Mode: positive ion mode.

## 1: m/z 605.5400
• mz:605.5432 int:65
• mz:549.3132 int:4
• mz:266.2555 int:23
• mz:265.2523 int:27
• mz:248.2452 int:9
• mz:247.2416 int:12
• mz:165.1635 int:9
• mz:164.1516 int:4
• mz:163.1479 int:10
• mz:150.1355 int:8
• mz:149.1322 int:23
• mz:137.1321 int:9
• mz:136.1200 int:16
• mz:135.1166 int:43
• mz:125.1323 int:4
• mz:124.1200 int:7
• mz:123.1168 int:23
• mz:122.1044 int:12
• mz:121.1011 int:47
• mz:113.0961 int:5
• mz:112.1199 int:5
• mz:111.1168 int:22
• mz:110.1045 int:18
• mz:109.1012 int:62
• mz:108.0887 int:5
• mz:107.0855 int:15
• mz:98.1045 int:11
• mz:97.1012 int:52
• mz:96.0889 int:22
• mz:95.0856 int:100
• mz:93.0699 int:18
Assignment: Ranked ion formulas (unconfirmed): C39H74O2P+ (score 0.52, explains 72%); C41H69N2O+ (score 0.48, explains 72%). The first would be C39H73O2P as [M+H]+. Small ions: 165.1635 C12H21+, 163.1479 C12H19+, 149.1322 C11H17+, 137.1321 C10H17+, 135.1166 C10H15+, 123.1168 C9H15+, 121.1011 C9H13+, 111.1168 C8H15+, 109.1012 C8H13+, 107.0855 C8H11+, 97.1012 C7H13+, 95.0856 C7H11+, 93.0699 C7H9+. Retention time: 57.0 min.

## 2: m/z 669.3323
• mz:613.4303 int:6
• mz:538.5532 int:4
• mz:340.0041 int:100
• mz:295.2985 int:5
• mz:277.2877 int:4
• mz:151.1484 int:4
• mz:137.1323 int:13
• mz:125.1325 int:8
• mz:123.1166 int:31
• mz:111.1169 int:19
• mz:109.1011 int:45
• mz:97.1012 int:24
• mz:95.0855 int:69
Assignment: Small ions: 137.1323 C10H17+, 125.1325 C9H17+, 123.1166 C9H15+, 111.1169 C8H15+, 109.1011 C8H13+, 97.1012 C7H13+, 95.0855 C7H11+. Retention time: 57.1 min.

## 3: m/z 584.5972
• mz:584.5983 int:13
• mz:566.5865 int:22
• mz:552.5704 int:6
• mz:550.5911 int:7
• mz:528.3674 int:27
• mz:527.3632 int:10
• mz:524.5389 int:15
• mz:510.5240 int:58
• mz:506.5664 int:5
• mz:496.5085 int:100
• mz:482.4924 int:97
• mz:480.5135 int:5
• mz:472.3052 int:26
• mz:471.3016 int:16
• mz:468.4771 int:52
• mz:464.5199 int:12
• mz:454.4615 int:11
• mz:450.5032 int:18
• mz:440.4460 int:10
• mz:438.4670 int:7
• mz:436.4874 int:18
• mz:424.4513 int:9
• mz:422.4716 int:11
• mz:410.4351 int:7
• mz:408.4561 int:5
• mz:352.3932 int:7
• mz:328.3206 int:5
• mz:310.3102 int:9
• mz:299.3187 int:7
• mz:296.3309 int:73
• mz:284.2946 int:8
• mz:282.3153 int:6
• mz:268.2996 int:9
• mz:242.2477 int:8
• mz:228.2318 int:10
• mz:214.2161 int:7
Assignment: Tentative composition C37H78NO3+. Estimated probability 0.64. Retention time: 57.2 min.
Peak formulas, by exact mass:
  214.2161 = C13H28NO+
  228.2318 = C14H30NO+
  242.2477 = C15H32NO+
  268.2996 = C18H38N+
  282.3153 = C19H40N+
  284.2946 = C18H38NO+
  296.3309 = C20H42N+
  310.3102 = C20H40NO+
  328.3206 = C20H42NO2+
  352.3932 = C24H50N+
  408.4561 = C28H58N+
  410.4351 = C27H56NO+
  422.4716 = C29H60N+
  424.4513 = C28H58NO+
  436.4874 = C30H62N+
  438.4670 = C29H60NO+
  440.4460 = C28H58NO2+
  450.5032 = C31H64N+
  454.4615 = C29H60NO2+
  464.5199 = C32H66N+
  468.4771 = C30H62NO2+
  480.5135 = C32H66NO+
  482.4924 = C31H64NO2+
  496.5085 = C32H66NO2+
  506.5664 = C35H72N+
  510.5240 = C33H68NO2+
  524.5389 = C34H70NO2+
  552.5704 = C36H74NO2+
  566.5865 = C37H76NO2+
  584.5983 = C37H78NO3+ precursor

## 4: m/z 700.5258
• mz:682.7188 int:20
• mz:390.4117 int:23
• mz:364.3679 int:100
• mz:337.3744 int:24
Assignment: Tentatively the lipid PE 34:1 (C39H76NO8P, [M+H-H2O]+). Estimated probability 0.59. Retention time: 57.4 min.
Peak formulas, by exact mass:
  390.4117 = C27H52N+

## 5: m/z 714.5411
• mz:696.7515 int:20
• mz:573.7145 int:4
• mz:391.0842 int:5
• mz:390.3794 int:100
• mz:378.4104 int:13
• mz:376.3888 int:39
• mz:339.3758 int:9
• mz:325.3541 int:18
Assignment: Ion formula C40H77NO7P+; adduct and structure open. This scan alone may not settle the call. Much of the strong signal is not assigned to this ion. Retention time: 57.4 min.

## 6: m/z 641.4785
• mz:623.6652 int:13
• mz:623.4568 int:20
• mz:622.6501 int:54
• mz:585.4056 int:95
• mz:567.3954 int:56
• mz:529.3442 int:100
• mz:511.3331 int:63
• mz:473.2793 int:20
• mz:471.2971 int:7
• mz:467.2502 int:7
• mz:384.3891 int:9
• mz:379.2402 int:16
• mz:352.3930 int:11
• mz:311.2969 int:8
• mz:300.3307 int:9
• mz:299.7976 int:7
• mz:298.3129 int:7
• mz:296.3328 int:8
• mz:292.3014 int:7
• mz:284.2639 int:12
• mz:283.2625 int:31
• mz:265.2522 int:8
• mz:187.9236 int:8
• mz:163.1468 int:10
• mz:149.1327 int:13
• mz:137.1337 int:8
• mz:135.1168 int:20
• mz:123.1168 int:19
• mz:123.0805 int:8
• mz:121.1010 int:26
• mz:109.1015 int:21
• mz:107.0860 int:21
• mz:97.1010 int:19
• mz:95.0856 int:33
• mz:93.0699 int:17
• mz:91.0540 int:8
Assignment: Small ions: 149.1327 C11H17+, 135.1168 C10H15+, 123.1168 C9H15+, 121.1010 C9H13+, 109.1015 C8H13+, 107.0860 C8H11+, 97.1010 C7H13+, 95.0856 C7H11+, 93.0699 C7H9+, 91.0540 C7H7+. Retention time: 57.5 min.

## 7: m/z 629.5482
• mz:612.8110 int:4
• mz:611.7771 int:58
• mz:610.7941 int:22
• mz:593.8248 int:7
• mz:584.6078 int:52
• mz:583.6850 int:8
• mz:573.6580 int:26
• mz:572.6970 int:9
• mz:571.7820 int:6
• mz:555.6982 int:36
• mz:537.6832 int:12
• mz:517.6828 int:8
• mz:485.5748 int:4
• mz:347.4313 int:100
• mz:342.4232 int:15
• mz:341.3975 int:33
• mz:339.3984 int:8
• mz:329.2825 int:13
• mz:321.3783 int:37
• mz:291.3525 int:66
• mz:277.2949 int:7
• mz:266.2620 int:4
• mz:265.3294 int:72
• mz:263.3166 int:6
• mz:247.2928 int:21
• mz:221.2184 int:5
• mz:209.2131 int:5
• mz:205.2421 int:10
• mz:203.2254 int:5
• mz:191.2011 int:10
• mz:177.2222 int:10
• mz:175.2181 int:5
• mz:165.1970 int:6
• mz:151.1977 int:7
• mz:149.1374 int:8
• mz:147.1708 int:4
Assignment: Tentative composition C41H73O4+. Retention time: 57.6 min.

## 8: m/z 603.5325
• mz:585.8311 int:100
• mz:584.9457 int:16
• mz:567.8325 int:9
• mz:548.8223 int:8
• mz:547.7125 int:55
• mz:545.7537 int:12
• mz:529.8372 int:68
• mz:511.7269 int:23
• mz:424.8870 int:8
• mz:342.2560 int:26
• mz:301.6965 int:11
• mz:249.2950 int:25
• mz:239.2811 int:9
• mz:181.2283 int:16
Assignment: Tentative composition C39H71O4+. This scan alone may not settle the call. Retention time: 57.9 min.

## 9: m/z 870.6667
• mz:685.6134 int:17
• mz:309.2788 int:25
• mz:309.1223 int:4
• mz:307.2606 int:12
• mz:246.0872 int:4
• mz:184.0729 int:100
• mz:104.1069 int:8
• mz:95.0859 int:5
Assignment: Small ions: 104.1069 C5H14NO+, 95.0859 C7H11+. Retention time: 58.1 min.

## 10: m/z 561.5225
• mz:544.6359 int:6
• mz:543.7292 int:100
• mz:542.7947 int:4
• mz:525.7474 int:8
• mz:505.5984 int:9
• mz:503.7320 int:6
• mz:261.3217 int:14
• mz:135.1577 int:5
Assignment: Tentative composition C37H69O3+. This scan alone may not settle the call. Much of the strong signal is not assigned to this ion. Retention time: 58.3 min.

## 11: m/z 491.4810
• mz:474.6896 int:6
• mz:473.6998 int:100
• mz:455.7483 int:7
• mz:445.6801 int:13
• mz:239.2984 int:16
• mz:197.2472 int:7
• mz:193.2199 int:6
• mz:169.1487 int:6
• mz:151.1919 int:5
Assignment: Tentative composition C33H63O2+. This scan alone may not settle the call. Much of the strong signal is not assigned to this ion. Retention time: 58.4 min.

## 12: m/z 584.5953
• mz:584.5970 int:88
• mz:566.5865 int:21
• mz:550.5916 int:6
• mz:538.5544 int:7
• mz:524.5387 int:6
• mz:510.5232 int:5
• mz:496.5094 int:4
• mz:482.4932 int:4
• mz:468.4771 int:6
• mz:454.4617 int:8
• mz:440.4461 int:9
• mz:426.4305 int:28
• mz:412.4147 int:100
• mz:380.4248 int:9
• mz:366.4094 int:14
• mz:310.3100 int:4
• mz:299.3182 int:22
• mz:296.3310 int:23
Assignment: Ranked ion formulas (unconfirmed): C37H78NO3+ (score 0.89, explains 100%). The first would be C37H77NO3 as [M+H]+. Under C37H78NO3+: fragment formulas: 566.5865 C37H76NO2+, 538.5544 C35H72NO2+, 524.5387 C34H70NO2+, 510.5232 C33H68NO2+, 496.5094 C32H66NO2+, 482.4932 C31H64NO2+, 468.4771 C30H62NO2+, 454.4617 C29H60NO2+, 440.4461 C28H58NO2+, 426.4305 C27H56NO2+, 412.4147 C26H54NO2+, 380.4248 C26H54N+, 366.4094 C25H52N+, 310.3100 C20H40NO+, 296.3310 C20H42N+. Precursor loses H2O to 566.5865. Retention time: 58.4 min.

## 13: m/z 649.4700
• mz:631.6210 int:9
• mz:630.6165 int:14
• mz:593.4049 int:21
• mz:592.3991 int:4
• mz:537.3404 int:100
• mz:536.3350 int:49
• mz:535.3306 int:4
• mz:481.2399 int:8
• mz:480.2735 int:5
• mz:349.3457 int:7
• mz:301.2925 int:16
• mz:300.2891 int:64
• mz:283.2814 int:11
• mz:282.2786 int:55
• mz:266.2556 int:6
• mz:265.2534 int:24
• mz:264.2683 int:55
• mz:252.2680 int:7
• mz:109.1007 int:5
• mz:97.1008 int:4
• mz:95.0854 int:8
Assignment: Small ions: 109.1007 C8H13+, 95.0854 C7H11+. Retention time: 58.6 min.

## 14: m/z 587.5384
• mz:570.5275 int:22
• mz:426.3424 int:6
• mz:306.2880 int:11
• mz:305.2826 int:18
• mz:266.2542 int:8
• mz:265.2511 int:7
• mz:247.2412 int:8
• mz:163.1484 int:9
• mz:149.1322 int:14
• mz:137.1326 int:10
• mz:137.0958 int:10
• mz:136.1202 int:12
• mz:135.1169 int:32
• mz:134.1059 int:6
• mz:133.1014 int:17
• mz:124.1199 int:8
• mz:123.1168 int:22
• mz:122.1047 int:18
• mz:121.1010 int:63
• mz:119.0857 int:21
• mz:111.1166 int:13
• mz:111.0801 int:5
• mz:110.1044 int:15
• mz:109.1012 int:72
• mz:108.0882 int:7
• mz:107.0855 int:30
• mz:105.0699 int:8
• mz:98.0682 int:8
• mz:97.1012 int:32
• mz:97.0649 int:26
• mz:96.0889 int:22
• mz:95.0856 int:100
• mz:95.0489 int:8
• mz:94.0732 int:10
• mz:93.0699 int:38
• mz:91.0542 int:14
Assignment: Tentative composition C39H71O3+. Estimated probability 0.71. Retention time: 58.6 min.
Peak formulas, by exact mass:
  91.0542 = C7H7+
  93.0699 = C7H9+
  95.0489 = C6H7O+
  95.0856 = C7H11+
  97.0649 = C6H9O+
  97.1012 = C7H13+
  105.0699 = C8H9+
  107.0855 = C8H11+
  109.1012 = C8H13+
  111.0801 = C7H11O+
  111.1166 = C8H15+
  119.0857 = C9H11+
  121.1010 = C9H13+
  123.1168 = C9H15+
  133.1014 = C10H13+
  135.1169 = C10H15+
  137.0958 = C9H13O+
  137.1326 = C10H17+
  149.1322 = C11H17+
  163.1484 = C12H19+
  247.2412 = C18H31+
  265.2511 = C18H33O+
  305.2826 = C21H37O+

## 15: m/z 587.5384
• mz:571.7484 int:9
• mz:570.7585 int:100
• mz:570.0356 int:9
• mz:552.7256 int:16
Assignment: Tentative composition C39H71O3+. This scan alone may not settle the call. Much of the strong signal is not assigned to this ion. Retention time: 58.6 min.

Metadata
Organism or sample type: Homo sapiens
Instrument: LTQ Orbitrap Velos
Study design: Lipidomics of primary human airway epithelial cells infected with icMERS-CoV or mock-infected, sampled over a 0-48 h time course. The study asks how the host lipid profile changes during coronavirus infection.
Material: primary human airway epithelial cells
Method: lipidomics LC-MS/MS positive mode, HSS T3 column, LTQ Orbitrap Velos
Treatment: mock infection
Time: 12 h
Title: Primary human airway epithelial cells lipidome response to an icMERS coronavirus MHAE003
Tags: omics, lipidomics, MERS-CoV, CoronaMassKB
